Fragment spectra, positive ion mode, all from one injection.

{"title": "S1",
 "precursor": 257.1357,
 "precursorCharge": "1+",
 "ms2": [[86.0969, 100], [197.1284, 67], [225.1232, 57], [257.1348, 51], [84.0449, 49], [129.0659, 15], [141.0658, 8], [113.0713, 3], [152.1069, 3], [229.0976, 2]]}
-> No formula scored well. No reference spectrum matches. RT = 8.7 min

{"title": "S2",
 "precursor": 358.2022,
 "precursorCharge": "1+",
 "ms2": [[86.0970, 100, "C5H12N+"], [116.0709, 79, "C5H10NO2+"], [201.1637, 72, "C15H21+ (loss of C6H7NO4)"], [145.1011, 57, "C11H13+"], [219.1743, 40, "C15H23O+ (loss of C6H5NO3)"], [159.1169, 40, "C12H15+ (loss of C9H13NO4)"], [161.1324, 32, "C12H17+ (loss of C9H11NO4)"], [105.0702, 30, "C8H9+"], [70.0658, 28, "C4H8N+"], [107.0859, 27, "C8H11+"]]}
-> Tentative composition C21H28NO4+. (p = 0.72). RT = 8.7 min

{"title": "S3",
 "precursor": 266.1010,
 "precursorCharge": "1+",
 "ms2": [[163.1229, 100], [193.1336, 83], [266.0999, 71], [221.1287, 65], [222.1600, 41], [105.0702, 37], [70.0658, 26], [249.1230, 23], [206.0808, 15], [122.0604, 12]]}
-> Mass differences fit C2H4O2 to 206.0808. Low-mass fragments fit 122.0604 C7H8NO+, 105.0702 C8H9+. No formula scored well. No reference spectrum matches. RT = 8.7 min

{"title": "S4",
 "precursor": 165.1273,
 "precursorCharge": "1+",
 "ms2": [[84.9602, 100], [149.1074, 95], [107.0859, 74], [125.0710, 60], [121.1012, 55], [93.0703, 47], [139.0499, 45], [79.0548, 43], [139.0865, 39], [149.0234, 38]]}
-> Low-mass fragments fit 149.1074 C9H13N2+, 121.1012 C9H13+, 107.0859 C8H11+, 93.0703 C7H9+, 79.0548 C6H7+. No formula scored well. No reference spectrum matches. RT = 8.7 min

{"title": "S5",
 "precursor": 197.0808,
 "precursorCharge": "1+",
 "ms2": [[197.0808, 100, "C10H13O4+ precursor"], [179.0701, 64, "C10H11O3+ (loss of H2O)"], [91.0547, 24, "C7H7+ (loss of C3H6O4)"], [151.0753, 22, "C9H11O2+ (loss of CH2O2)"], [136.0518, 18, "C8H8O2+•"], [161.0596, 17, "C10H9O2+ (loss of 2 H2O)"], [155.0701, 17, "C8H11O3+ (loss of C2H2O)"], [137.0597, 14, "C8H9O2+ (loss of C2H4O2)"], [169.1334, 13], [123.0442, 13, "C7H7O2+ (loss of C3H6O2)"]]}
-> C10H13O4+; most likely C10H12O4 as [M+H]+. No structure assigned. (p = 0.85). RT = 8.8 min.
Structure candidates for C10H12O4 [M+H]+, most likely first: 46% Xanthoxylin, COc1cc(O)c(C(C)=O)c(OC)c1 | 4% Hydroxypestalopyrone, COc1cc(C(C)=CCO)oc(=O)c1 | 4% 6-[(E)-3-hydroxyprop-1-enyl]-4-methoxy-5-methylpyran-2-one, COc1cc(=O)oc(C=CCO)c1C | 46% other

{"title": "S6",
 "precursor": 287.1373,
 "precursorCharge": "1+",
 "ms2": [[86.0970, 100, "C5H12N+"], [72.0815, 62, "C4H10N+"], [188.1645, 32], [287.1387, 29, "C16H19N2O3+ precursor"], [174.1489, 26], [70.0658, 12, "C4H8N+"], [185.1648, 11], [162.0912, 10, "C10H12NO+ (loss of C6H7NO2)"], [241.1337, 7, "C15H17N2O+ (loss of CH2O2)"], [116.0708, 6, "C5H10NO2+ (loss of C11H9NO)"]]}
-> Tentative composition C16H19N2O3+. (p = 0.72). RT = 8.8 min

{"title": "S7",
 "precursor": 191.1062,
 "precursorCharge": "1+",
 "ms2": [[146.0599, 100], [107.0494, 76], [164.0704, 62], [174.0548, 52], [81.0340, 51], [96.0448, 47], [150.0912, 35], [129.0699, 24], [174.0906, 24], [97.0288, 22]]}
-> Low-mass fragments fit 150.0912 C9H12NO+, 146.0599 C9H8NO+, 129.0699 C10H9+, 107.0494 C7H7O+, 97.0288 C5H5O2+, 81.0340 C5H5O+. No formula scored well. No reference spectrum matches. RT = 8.8 min

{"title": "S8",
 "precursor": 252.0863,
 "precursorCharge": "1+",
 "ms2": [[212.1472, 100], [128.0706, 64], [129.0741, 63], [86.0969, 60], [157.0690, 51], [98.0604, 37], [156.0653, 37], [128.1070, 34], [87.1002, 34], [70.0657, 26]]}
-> Low-mass fragments fit 156.0653 C7H10NO3+, 128.0706 C6H10NO2+, 98.0604 C5H8NO+, 86.0969 C5H12N+, 70.0657 C4H8N+. No formula scored well. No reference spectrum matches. RT = 8.8 min

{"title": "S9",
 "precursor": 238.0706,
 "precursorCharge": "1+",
 "ms2": [[180.0741, 100], [134.0601, 48, "C8H8NO+ (loss of C3H4O4)"], [204.0654, 46], [208.0685, 38], [120.0445, 36, "C7H6NO+ (loss of C4H6O4)"], [162.0548, 33, "C9H8NO2+ (loss of C2H4O3)"], [138.0549, 31, "C7H8NO2+ (loss of C4H4O3)"], [222.0759, 29], [118.0653, 23, "C8H8N+ (loss of C3H4O5)"], [144.0546, 21]]}
-> The ion is C11H12NO5+. Class: Carboxylic acids and derivatives. A better scan would help confirm this. (p = 0.98). RT = 8.8 min

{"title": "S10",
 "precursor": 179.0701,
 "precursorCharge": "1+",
 "ms2": [[121.0649, 100, "C8H9O+ (loss of C2H2O2)"], [138.0913, 21], [107.0858, 12, "C8H11+ (loss of C2O3)"], [162.0912, 12], [135.0804, 12, "C9H11O+ (loss of CO2)"], [109.1015, 10], [91.0547, 8, "C7H7+ (loss of C3H4O3)"], [120.0810, 7], [93.0703, 7, "C7H9+ (loss of C3H2O3)"], [152.1068, 5]]}
-> C10H11O3+; most likely C10H10O3 as [M+H]+. No structure assigned. (p = 0.77). RT = 8.8 min

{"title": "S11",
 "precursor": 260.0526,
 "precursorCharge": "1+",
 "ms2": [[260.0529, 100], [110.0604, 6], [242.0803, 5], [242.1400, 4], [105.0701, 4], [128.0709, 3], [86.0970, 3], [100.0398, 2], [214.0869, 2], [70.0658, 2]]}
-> The ion is C11H11NNaO5+. This ion alone may not settle the call. RT = 8.8 min

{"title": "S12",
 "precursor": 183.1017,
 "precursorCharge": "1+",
 "ms2": [[109.1015, 100, "C8H13+ (loss of C2H2O3)"], [138.0995, 48], [137.0961, 47, "C9H13O+ (loss of CH2O2)"], [110.1048, 39], [95.0860, 31, "C7H11+ (loss of C3H4O3)"], [81.0704, 24, "C6H9+ (loss of C4H6O3)"], [166.0944, 23], [165.0908, 16, "C10H13O2+ (loss of H2O)"], [183.1027, 12, "C10H15O3+ precursor"], [123.0806, 12, "C8H11O+ (loss of C2H4O2)"]]}
-> C10H15O3+; most likely C10H14O3 as [M+H]+. No structure assigned. A better scan would help confirm this. (p = 0.70). RT = 8.8 min.
Structure candidates for C10H14O3 [M+H]+, most likely first: 8% Ramulosin, CC1CC2CCCC(O)=C2C(=O)O1 | 4% Xylariolide F, Cc1oc(=O)ccc1CCC(C)O | 88% other

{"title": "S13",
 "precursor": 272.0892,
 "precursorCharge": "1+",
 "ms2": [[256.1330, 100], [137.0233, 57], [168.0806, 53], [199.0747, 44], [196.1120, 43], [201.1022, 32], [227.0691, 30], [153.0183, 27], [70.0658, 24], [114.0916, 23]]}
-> Mass differences fit CH3NO to 227.0691. Low-mass fragments fit 114.0916 C6H12NO+. No formula scored well. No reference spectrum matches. RT = 8.8 min

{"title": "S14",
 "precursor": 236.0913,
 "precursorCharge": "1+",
 "ms2": [[142.0499, 100, "C6H8NO3+ (loss of C6H6O)"], [114.0552, 69, "C5H8NO2+ (loss of C7H6O2)"], [84.0450, 39, "C4H6NO+ (loss of C8H8O3)"], [164.0703, 26, "C9H10NO2+ (loss of C3H4O2)"], [192.0653, 24, "C10H10NO3+ (loss of C2H4O)"], [197.1148, 23], [178.0880, 15], [86.0970, 12], [220.0975, 11], [178.0578, 10]]}
-> Tentative composition C12H14NO4+. (p = 0.63). RT = 8.9 min

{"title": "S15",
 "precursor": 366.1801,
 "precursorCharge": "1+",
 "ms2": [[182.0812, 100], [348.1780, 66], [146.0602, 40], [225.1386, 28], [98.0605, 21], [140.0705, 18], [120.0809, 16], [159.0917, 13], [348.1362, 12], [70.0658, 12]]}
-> Low-mass fragments fit 159.0917 C10H11N2+, 140.0705 C7H10NO2+, 120.0809 C8H10N+, 98.0605 C5H8NO+. No formula scored well. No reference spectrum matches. RT = 8.9 min

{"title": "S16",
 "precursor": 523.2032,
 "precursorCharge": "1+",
 "ms2": [[70.0658, 100, "C4H8N+"], [136.0755, 58, "C8H10NO+"], [260.1241, 46, "C10H18N3O5+"], [261.1271, 42, "C19H17O+"], [137.0797, 27], [127.0868, 25, "C6H11N2O+"], [71.0692, 24], [86.0970, 24, "C5H12N+"], [236.0919, 23, "C12H14NO4+"], [86.0607, 22, "C4H8NO+"]]}
-> C23H31N4O10+; most likely C23H30N4O10 as [M+H]+. No structure assigned. (p = 0.86). RT = 8.9 min.
Structure candidates for C23H30N4O10 [M+H]+, most likely first: 18% O=C(O)CCC(=O)NC(Cc1ccc(O)cc1)C(=O)NCC(=O)N1CCCC1C(=O)NC(CO)C(=O)O (in silico) | 82% other

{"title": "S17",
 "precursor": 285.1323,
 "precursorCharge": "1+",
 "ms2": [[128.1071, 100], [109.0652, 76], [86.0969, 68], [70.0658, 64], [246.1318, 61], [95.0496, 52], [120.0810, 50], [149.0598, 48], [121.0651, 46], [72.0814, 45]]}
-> Low-mass fragments fit 128.1071 C7H14NO+, 121.0651 C8H9O+, 120.0810 C8H10N+, 109.0652 C7H9O+, 95.0496 C6H7O+, 86.0969 C5H12N+. No formula scored well. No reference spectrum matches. RT = 8.9 min

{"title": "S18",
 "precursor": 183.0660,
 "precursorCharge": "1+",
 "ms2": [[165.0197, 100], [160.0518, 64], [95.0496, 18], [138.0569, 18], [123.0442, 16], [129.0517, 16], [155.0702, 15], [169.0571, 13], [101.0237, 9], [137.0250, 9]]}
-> Tentative composition C9H11O4+. Some main peaks are unassigned, so the spectrum may be mixed. RT = 8.9 min

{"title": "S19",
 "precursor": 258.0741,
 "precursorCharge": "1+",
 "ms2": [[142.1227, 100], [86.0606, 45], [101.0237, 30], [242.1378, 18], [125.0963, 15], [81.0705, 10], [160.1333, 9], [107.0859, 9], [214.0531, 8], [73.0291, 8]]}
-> Low-mass fragments fit 107.0859 C8H11+, 101.0237 C4H5O3+, 86.0606 C4H8NO+, 81.0705 C6H9+. No formula scored well. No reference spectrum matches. RT = 8.9 min

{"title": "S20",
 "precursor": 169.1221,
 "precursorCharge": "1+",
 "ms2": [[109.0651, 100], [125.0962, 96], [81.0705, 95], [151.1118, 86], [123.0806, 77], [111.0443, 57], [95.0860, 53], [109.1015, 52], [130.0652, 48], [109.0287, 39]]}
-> Mass differences fit H2O to 151.1118, C2H6O to 123.0806, C2H4O2 to 109.1015. Low-mass fragments fit 151.1118 C10H15O+, 125.0962 C8H13O+, 123.0806 C8H11O+, 111.0443 C6H7O2+, 109.1015 C8H13+, 109.0651 C7H9O+, 95.0860 C7H11+, 81.0705 C6H9+. No formula scored well. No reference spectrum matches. RT = 8.9 min

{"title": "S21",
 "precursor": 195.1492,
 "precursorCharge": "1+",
 "ms2": [[72.0815, 100, "C4H10N+ (loss of C7H9NO)"], [70.0658, 64, "C4H8N+ (loss of C7H11NO)"], [169.1336, 59, "C9H17N2O+ (loss of C2H2)"], [133.1012, 46, "C10H13+ (loss of CH6N2O)"], [98.0605, 39, "C5H8NO+ (loss of C6H11N)"], [107.0859, 33, "C8H11+ (loss of C3H8N2O)"], [81.0705, 28, "C6H9+ (loss of C5H10N2O)"], [155.0704, 27], [179.1052, 26], [95.0860, 25, "C7H11+ (loss of C4H8N2O)"]]}
-> Tentative composition C11H19N2O+. This ion alone may not settle the call. (p = 0.83). RT = 9.0 min

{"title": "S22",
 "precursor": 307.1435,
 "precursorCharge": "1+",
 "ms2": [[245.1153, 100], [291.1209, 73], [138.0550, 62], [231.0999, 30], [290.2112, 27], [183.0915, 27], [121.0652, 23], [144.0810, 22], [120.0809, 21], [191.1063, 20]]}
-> Reads as calcium adduct ion (CaC13H26NO3Na+). (p = 0.52). RT = 9.0 min

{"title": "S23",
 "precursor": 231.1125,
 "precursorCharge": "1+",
 "ms2": [[91.0547, 100, "C7H7+ (loss of C6H8N2O2)"], [105.0702, 63, "C8H9+ (loss of C5H6N2O2)"], [70.0658, 43, "C4H8N+ (loss of C9H7NO2)"], [218.1089, 42], [117.0701, 41, "C9H9+ (loss of C4H6N2O2)"], [191.0854, 35], [163.0502, 33, "C8H7N2O2+ (loss of C5H8)"], [113.0712, 31, "C5H9N2O+ (loss of C8H6O)"], [205.1012, 27], [215.1187, 23]]}
-> Tentative composition C13H15N2O2+. This ion alone may not settle the call. (p = 0.85). RT = 9.0 min

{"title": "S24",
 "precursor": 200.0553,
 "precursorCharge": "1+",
 "ms2": [[96.0449, 100, "C5H6NO+ (loss of C3H4O4)"], [154.0862, 58], [112.0396, 54, "C5H6NO2+ (loss of C3H4O3)"], [86.0606, 49, "C4H8NO+ (loss of C4H2O4)"], [84.0450, 37, "C4H6NO+ (loss of C4H4O4)"], [138.0550, 20, "C7H8NO2+ (loss of CH2O3)"], [130.0500, 19, "C5H8NO3+ (loss of C3H2O2)"], [110.0603, 15, "C6H8NO+ (loss of C2H2O4)"], [126.0915, 12], [111.0444, 12, "C6H7O2+ (loss of C2H3NO3)"]]}
-> Tentatively Clavulanic acid, O=C(O)C1C(=CCO)OC2CC(=O)N21 or a related isomer (C8H9NO5, [M+H]+). (p = 0.65). RT = 9.0 min.
Structure candidates for C8H9NO5 [M+H]+, most likely first: 45% Clavulanic acid, O=C(O)C1C(=CCO)OC2CC(=O)N21 | 25% 2-(prop-2-ynoylamino)pentanedioic acid, C#CC(=O)NC(CCC(=O)O)C(=O)O | 30% other

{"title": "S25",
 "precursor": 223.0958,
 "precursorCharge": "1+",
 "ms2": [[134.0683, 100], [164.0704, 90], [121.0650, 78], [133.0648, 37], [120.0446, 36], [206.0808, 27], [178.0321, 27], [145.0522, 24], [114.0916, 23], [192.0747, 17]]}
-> Low-mass fragments fit 121.0650 C8H9O+, 114.0916 C6H12NO+. No formula scored well. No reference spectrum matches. RT = 9.0 min

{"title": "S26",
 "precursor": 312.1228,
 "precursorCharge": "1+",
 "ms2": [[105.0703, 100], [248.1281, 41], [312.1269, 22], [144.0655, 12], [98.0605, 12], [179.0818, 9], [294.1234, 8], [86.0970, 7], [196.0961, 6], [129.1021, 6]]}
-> Ranked ion formulas (unconfirmed): C18H18NO4+ (score 0.89, explains 58%). Under C18H18NO4+: fragments: 144.0655 C6H10NO3+, 105.0703 C8H9+, 98.0605 C5H8NO+. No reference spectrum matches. RT = 9.0 min

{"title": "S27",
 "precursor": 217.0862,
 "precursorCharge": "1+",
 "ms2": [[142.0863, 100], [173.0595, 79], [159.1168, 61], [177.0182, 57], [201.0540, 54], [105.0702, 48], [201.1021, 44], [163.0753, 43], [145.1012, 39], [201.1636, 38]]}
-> Low-mass fragments fit 145.1012 C11H13+, 142.0863 C7H12NO2+, 105.0702 C8H9+. No formula scored well. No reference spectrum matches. RT = 9.1 min

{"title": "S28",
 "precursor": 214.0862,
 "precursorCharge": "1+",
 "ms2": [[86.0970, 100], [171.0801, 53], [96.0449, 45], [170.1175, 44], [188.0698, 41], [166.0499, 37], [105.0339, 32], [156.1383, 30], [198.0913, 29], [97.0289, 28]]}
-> Tentative composition C13H12NO2+. This ion alone may not settle the call. RT = 9.1 min

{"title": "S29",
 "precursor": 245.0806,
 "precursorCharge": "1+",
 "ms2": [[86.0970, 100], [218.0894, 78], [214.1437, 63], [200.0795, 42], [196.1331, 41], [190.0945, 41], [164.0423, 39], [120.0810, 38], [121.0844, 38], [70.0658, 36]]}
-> Low-mass fragments fit 86.0970 C5H12N+. No formula scored well. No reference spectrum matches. RT = 9.1 min

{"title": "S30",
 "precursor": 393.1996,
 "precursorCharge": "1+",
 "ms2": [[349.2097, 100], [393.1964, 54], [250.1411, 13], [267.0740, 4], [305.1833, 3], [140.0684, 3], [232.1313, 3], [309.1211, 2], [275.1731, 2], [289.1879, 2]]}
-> Mass differences fit CO2 to 349.2097. Ranked ion formulas (unconfirmed): C18H30N2NaO6+ (score 0.24, explains 90%). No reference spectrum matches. RT = 9.1 min

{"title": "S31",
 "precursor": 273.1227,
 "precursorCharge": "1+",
 "ms2": [[70.0658, 100, "C4H8N+"], [273.1230, 42, "C15H17N2O3+ precursor"], [144.0655, 40, "C6H10NO3+ (loss of C9H7N)"], [201.1023, 33, "C12H13N2O+ (loss of C3H4O2)"], [84.0450, 18, "C4H6NO+ (loss of C11H11NO2)"], [86.0969, 13, "C5H12N+ (loss of C10H5NO3)"], [162.0549, 11, "C9H8NO2+ (loss of C6H9NO)"], [90.0555, 6, "C3H8NO2+ (loss of C12H9NO)"], [112.0760, 6, "C6H10NO+ (loss of C9H7NO2)"], [105.0702, 5, "C8H9+ (loss of C7H8N2O3)"]]}
-> Tentative composition C15H17N2O3+. A better scan would help confirm this. (p = 0.75). RT = 9.1 min

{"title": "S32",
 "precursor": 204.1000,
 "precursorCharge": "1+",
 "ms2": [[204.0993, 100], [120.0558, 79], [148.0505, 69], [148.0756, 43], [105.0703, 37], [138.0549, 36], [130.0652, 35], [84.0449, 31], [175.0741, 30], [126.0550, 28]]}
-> Low-mass fragments fit 148.0756 C9H10NO+, 138.0549 C7H8NO2+, 130.0652 C9H8N+, 126.0550 C6H8NO2+, 105.0703 C8H9+, 84.0449 C4H6NO+. No formula scored well. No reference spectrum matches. RT = 9.1 min

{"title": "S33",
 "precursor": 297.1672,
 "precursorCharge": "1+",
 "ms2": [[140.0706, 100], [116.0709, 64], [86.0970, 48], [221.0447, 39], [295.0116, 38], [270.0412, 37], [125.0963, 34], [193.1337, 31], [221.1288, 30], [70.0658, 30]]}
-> Low-mass fragments fit 125.0963 C8H13O+, 116.0709 C5H10NO2+, 86.0970 C5H12N+. No formula scored well. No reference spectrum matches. RT = 9.1 min

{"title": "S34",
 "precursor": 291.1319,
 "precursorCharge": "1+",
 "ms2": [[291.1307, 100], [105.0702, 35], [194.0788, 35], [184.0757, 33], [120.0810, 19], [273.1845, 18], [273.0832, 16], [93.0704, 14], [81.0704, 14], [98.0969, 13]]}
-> Low-mass fragments fit 120.0810 C8H10N+, 105.0702 C8H9+, 98.0969 C6H12N+, 93.0704 C7H9+, 81.0704 C6H9+. No formula scored well. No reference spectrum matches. RT = 9.2 min

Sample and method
Mass spectrometer: Q Exactive
Medium: modified YMS agar
Extract: ethyl acetate
Run type: medium control
Data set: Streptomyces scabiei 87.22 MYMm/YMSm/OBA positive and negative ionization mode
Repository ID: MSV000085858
